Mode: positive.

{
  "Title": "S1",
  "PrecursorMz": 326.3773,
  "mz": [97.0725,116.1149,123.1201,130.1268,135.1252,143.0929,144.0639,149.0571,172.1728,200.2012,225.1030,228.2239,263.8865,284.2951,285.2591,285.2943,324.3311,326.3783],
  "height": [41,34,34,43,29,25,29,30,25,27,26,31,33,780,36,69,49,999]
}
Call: Composition C22H48N+; not identified further. A better scan would help confirm this. RT 8.3 min.

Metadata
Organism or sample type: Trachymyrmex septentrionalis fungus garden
Acquired on: maXis
Extract: dichloromethane:methanol 2:1
Material: fungus garden
Time: day 0
Treatment: PBS control
Project: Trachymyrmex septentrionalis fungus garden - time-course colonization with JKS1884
